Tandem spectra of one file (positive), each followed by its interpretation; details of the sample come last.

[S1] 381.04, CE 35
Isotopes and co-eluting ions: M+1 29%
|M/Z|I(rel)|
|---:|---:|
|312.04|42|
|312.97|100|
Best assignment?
Reads as metal adduct ion. RT 1662 s.

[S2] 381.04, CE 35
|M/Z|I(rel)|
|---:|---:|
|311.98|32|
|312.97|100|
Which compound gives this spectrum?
Reads as inorganic or metal-containing ion. This scan alone may not settle the call. RT 1669 s.

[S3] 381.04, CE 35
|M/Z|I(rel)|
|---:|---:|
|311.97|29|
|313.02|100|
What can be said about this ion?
Reads as inorganic or metal-containing ion. This scan alone may not settle the call. RT 1671 s.

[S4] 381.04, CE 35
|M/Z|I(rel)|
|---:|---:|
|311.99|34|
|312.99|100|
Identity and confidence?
Reads as inorganic or metal-containing ion. This scan alone may not settle the call. RT 1675 s.

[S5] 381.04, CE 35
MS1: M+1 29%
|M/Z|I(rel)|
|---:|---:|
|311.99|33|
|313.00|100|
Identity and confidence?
Reads as inorganic or metal-containing ion. This scan alone may not settle the call. RT 1679 s.

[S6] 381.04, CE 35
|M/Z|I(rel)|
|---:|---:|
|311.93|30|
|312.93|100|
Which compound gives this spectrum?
Reads as inorganic or metal-containing ion. This scan alone may not settle the call. RT 1681 s.

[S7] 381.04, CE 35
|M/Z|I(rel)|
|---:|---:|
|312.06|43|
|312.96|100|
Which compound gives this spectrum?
Reads as inorganic or metal-containing ion. This scan alone may not settle the call. RT 1683 s.

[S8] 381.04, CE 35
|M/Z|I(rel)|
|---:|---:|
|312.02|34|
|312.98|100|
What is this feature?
Reads as inorganic or metal-containing ion. This scan alone may not settle the call. RT 1693 s.

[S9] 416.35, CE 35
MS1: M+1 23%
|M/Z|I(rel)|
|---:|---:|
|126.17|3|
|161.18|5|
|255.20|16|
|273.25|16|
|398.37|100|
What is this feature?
Tentative composition C27H46NO2+. This scan alone may not settle the call. RT 1705 s.

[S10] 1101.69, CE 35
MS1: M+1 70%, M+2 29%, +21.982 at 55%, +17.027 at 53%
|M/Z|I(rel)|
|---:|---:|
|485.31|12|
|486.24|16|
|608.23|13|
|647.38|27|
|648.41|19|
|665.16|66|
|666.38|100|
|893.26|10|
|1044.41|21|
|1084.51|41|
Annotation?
Tentatively Aureobasidin A, CCC(C)C1NC(=O)C2CCCN2C(=O)C(Cc2ccccc2)N(C)C(=O)C(Cc2ccccc2)NC(=O)C(C(C)C)N(C)C(=O)C(C(C)CC)OC(=O)C(C(C)(C)O)N(C)C(=O)C(CC(C)C)NC(=O)C(C(C)C)N(C)C1=O or a related isomer (C60H92N8O11, [M+H]+). RT 1713 s.
Candidates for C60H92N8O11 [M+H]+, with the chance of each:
  Aureobasidin A, CCC(C)C1NC(=O)C2CCCN2C(=O)C(Cc2ccccc2)N(C)C(=O)C(Cc2ccccc2)NC(=O)C(C(C)C)N(C)C(=O)C(C(C)CC)OC(=O)C(C(C)(C)O)N(C)C(=O)C(CC(C)C)NC(=O)C(C(C)C)N(C)C1=O (56%)
  none of these (44%)

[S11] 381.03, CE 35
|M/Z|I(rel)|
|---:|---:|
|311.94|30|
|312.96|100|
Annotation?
Reads as inorganic or metal-containing ion. This scan alone may not settle the call. RT 1716 s.

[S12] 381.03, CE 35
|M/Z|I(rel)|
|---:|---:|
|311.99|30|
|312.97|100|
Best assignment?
Reads as inorganic or metal-containing ion. This scan alone may not settle the call. RT 1718 s.

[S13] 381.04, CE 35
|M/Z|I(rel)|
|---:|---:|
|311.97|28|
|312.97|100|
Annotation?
Reads as inorganic or metal-containing ion. This scan alone may not settle the call. RT 1720 s.

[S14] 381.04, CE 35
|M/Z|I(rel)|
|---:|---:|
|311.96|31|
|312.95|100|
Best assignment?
Reads as inorganic or metal-containing ion. This scan alone may not settle the call. RT 1736 s.

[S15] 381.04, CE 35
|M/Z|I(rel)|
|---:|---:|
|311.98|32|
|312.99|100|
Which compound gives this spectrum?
Reads as inorganic or metal-containing ion. This scan alone may not settle the call. RT 1740 s.

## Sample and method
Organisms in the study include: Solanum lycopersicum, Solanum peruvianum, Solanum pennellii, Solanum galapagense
Mass spectrometer: LTQ-FT (Thermo Fisher Scientific)
Run details: organism: Solanum pimpinellifolium; cultivar: LA1589; tissue: fruit
Title: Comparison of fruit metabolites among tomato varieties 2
